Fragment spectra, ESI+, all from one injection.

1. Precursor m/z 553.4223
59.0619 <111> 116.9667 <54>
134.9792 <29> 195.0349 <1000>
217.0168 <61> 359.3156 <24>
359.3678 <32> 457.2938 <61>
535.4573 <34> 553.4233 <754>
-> Tentative composition C31H57N2O6+. Another ion of the same compound would help confirm this. Some main peaks are unassigned, so the spectrum may be mixed. Eluted at 3.9 min.

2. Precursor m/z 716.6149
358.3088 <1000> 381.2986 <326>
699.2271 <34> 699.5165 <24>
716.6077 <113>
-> Ranked ion formulas (unconfirmed): C45H82NO5+ (score 0.08, explains 75%). Eluted at 4.0 min.

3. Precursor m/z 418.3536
57.0715 <25> 85.1026 <22>
95.0861 <25> 109.1027 <23>
117.0551 <38> 249.2577 <20>
267.2664 <71> 341.3055 <492> [C21H41O3+]
383.3168 <1000> [C23H43O4+] 401.3283 <342> [C23H45O5+]
418.3510 <144> [precursor]
-> Likely formula C23H44O5 ([M+NH4]+, ion C23H48NO5+). (p = 0.99). Eluted at 4.1 min.

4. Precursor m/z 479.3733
151.0756 <47> [C9H11O2+] 153.0546 <130> [C8H9O3+]
163.0748 <26> [C10H11O2+] 165.0905 <55> [C10H13O2+]
177.0891 <31> 179.1044 <24>
191.1055 <21> 251.1635 <35> [C15H23O3+]
265.1788 <44> [C16H25O3+] 279.1969 <43> [C17H27O3+]
293.2108 <49> [C18H29O3+] 307.2263 <63> [C19H31O3+]
321.2404 <65> 335.2557 <40>
391.3213 <68> [C25H43O3+] 419.3525 <382> [C27H47O3+]
461.3604 <178> 479.3730 <1000> [precursor]
-> Likely formula C29H50O5 ([M+H]+, ion C29H51O5+). (p = 0.84). Eluted at 4.3 min.

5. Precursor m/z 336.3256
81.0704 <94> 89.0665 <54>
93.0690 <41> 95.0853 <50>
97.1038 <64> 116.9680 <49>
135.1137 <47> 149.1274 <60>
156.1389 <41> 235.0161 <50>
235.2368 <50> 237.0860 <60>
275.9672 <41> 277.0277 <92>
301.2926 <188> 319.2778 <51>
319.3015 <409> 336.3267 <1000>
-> Tentative composition C22H42NO+. Eluted at 4.4 min.

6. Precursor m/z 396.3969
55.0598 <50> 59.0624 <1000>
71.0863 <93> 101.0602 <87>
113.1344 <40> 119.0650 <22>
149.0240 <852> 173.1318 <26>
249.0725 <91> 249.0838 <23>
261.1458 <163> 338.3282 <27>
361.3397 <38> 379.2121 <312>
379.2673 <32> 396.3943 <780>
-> Fragments with one fitting formula: 101.0602 C5H9O2+, 71.0863 C5H11+. Eluted at 4.3 min.

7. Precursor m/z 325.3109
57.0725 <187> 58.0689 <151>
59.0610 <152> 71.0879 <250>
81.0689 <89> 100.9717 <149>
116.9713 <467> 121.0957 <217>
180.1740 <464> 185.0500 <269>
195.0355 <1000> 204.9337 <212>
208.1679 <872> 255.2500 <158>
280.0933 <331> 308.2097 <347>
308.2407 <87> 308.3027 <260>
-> Ion formula C21H41O2+; adduct and structure open. A better scan would help confirm this. Eluted at 4.2 min.

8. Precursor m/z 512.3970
125.0592 <112> [C7H9O2+] 177.0911 <154> [C11H13O2+]
317.3238 <164> 327.2034 <259> [C17H29NO5+•]
357.3302 <136> 361.3098 <117> [C24H41O2+]
361.3387 <156> 363.3221 <146>
379.3558 <580> [C25H47O2+] 403.3548 <185>
407.3562 <165> 417.3345 <126> [C27H45O3+]
421.3683 <730> [C27H49O3+] 449.3634 <579> [C28H49O4+]
467.3743 <448> [C28H51O5+] 477.3533 <371>
477.3766 <134> 495.3654 <1000>
-> Ion formula C29H54NO6+; adduct and structure open. (p = 0.94). Eluted at 3.9 min.

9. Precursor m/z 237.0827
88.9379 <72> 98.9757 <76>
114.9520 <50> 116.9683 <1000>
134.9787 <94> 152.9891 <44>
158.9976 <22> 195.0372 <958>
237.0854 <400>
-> Reads as calcium adduct ion (CaC8H21O3S+). (p = 0.93). Eluted at 4.5 min.

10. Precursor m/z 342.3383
85.1037 <71> 121.1062 <70>
123.1204 <94> 135.1173 <152> [C10H15+]
143.1028 <82> 149.1330 <67> [C11H17+]
163.1476 <91> [C12H19+] 209.1832 <79>
213.1797 <104> 241.2178 <137> [C15H29O2+]
289.1794 <72> 289.2920 <127>
301.0729 <95> 307.2621 <75>
307.2908 <221> 307.3034 <178>
325.3106 <1000> [C21H41O2+] 342.3372 <385> [precursor]
-> Tentative composition C21H44NO2+. (p = 0.52). Eluted at 4.2 min.

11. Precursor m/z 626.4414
159.0795 <39> 195.0360 <14>
201.0917 <40> [C13H13O2+] 217.0854 <9> [C13H13O3+]
219.1008 <108> [C13H15O3+] 219.1786 <25>
261.1685 <10> [C13H25O5+] 275.1659 <89> [C17H23O3+]
287.9422 <10> 331.2282 <77> [C21H31O3+]
385.1632 <114> [C22H25O6+] 415.4169 <19>
441.2313 <95> 497.2967 <21>
517.4560 <13> 566.3521 <11>
609.3912 <18> 626.4411 <1000> [precursor]
-> Tentatively CC(C)(C)c1cc(CCC(=O)OCC=CCOC(=O)CCc2cc(C(C)(C)C)c(O)c(C(C)(C)C)c2)cc(C(C)(C)C)c1O (C38H56O6, [M+NH4]+). (p = 0.54). Eluted at 4.4 min.
Candidates for C38H56O6 [M+NH4]+, with the chance of each: CC(C)(C)c1cc(CCC(=O)OCC=CCOC(=O)CCc2cc(C(C)(C)C)c(O)c(C(C)(C)C)c2)cc(C(C)(C)C)c1O 0.54 | not listed 0.46

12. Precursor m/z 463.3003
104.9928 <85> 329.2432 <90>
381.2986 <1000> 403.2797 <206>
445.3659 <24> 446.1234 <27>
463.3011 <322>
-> Losses from the precursor: C2H4O2 to 403.2797. Ranked ion formulas (unconfirmed): C22H43N2O8+ (score 0.09, explains 67%). Eluted at 3.9 min.

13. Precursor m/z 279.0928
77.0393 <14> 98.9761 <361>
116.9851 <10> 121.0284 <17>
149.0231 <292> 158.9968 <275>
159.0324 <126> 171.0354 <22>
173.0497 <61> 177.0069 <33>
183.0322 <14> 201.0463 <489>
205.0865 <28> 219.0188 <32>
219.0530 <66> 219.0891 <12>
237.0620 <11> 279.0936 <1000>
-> [M+H]+ of C18H15OP: Triphenylphosphine oxide, O=P(c1ccccc1)(c1ccccc1)c1ccccc1, or an isomer much like it. Eluted at 4.5 min.

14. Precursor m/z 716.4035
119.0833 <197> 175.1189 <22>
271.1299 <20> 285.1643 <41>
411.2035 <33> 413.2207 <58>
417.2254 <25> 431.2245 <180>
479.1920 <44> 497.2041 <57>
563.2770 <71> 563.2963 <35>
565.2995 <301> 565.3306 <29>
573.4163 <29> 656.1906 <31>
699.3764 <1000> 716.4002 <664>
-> Losses from the precursor: NH3 to 699.3764. Ranked ion formulas (unconfirmed): C43H55N3NaO5+ (score 0.14, explains 91%). Eluted at 4.3 min.

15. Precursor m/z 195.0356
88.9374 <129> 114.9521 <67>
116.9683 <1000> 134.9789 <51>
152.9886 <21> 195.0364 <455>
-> Reads as inorganic or metal-containing ion. (p = 0.80). Eluted at 4.2 min.

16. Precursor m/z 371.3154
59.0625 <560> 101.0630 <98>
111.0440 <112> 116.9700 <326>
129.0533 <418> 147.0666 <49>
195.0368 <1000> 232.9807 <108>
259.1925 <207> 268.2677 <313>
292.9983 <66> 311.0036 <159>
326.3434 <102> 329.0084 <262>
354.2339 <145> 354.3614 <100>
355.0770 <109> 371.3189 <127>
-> Ion formula C22H43O4+; adduct and structure open. A better scan would help confirm this. Some main peaks are unassigned, so the spectrum may be mixed. Eluted at 4.3 min.

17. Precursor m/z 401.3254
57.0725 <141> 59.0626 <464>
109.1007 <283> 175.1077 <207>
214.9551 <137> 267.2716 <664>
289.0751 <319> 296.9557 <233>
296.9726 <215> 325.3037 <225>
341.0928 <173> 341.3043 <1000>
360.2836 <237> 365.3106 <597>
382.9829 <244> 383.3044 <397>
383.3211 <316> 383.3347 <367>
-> Tentative composition C23H45O5+. Eluted at 4.1 min.

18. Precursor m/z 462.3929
149.0968 <30> 151.0768 <105>
165.0901 <88> 166.0852 <78>
175.0706 <25> 177.0927 <39>
178.0895 <38> 203.1051 <118>
341.0226 <122> 403.3664 <35>
427.3261 <27> 427.3596 <144> [C29H47O2+]
429.0845 <90> 444.3851 <1000> [C29H50NO2+]
445.1124 <66> 445.1313 <45>
445.3761 <103> 462.3922 <772> [precursor]
-> Tentative composition C29H52NO3+. A better scan would help confirm this. (p = 0.76). Eluted at 4.2 min.

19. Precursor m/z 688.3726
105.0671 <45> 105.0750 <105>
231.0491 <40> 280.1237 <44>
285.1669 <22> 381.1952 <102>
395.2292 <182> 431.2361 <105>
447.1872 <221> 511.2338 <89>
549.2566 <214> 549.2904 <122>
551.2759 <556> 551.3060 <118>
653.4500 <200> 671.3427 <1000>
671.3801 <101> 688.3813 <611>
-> No annotation. Eluted at 3.7 min.

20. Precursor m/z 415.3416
131.0728 <23> 267.2658 <27>
341.3061 <1000> [C21H41O3+] 415.3460 <135> [precursor]
-> Tentative composition C24H47O5+. A better scan would help confirm this. (p = 0.67). Eluted at 4.4 min.

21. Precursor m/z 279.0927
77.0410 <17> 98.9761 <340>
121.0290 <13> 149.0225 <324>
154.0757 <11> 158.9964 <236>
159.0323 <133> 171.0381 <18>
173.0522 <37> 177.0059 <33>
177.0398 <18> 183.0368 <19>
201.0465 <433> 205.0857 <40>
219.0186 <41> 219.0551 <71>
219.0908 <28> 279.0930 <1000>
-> [M+H]+ of C18H15OP: Triphenylphosphine oxide, O=P(c1ccccc1)(c1ccccc1)c1ccccc1, or an isomer much like it. Eluted at 4.1 min.

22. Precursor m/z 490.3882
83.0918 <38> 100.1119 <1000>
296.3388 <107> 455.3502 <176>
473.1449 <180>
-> Losses from the precursor: H2O + NH3 to 455.3502. Fragments with one fitting formula: 100.1119 C6H14N+. Ranked ion formulas (unconfirmed): C30H52NO4+ (score 0.44, explains 57%). Eluted at 4.2 min.

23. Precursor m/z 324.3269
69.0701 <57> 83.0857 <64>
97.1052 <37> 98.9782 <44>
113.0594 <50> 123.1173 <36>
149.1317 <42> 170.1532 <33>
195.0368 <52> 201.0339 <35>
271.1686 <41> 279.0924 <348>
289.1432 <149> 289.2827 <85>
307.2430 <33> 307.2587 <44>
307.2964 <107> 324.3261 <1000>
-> Ion formula C21H42NO+; adduct and structure open. A better scan would help confirm this. Eluted at 4.2 min.

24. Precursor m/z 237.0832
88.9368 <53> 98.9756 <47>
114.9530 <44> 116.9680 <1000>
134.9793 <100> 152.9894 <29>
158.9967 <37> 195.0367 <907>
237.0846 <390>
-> Reads as calcium adduct ion (CaC8H21O3S+). (p = 0.93). Eluted at 4.1 min.

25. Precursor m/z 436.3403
113.0573 <28> 149.0238 <499> [C8H5O3+]
167.0321 <106> 167.0413 <22>
249.2086 <41> 256.9714 <28>
261.1449 <35> 278.2062 <79>
278.2160 <43> 279.1533 <203>
315.9887 <69> 391.2851 <475> [C24H39O4+]
419.3507 <18> 436.3438 <1000> [precursor]
-> Tentative composition C26H46NO4+. A better scan would help confirm this. (p = 0.73). Eluted at 4.2 min.
Candidates for C26H42O4 [M+NH4]+, with the chance of each: 2-octadecoxycarbonylbenzoic acid, CCCCCCCCCCCCCCCCCCOC(=O)c1ccccc1C(=O)O 0.08 | Dinonyl phthalate, CCCCCCCCCOC(=O)c1ccccc1C(=O)OCCCCCCCCC 0.08 | Octyl decyl phthalate, CCCCCCCCCCOC(=O)c1ccccc1C(=O)OCCCCCCCC 0.04 | 2-(11-methylheptadecoxycarbonyl)benzoic acid, CCCCCCC(C)CCCCCCCCCCOC(=O)c1ccccc1C(=O)O 0.03 | not listed 0.77

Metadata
Organism or sample type: Homo sapiens
Material: fasted plasma
Clinical group: bipolar disorder (type I)
Method: positive mode QTOF
Data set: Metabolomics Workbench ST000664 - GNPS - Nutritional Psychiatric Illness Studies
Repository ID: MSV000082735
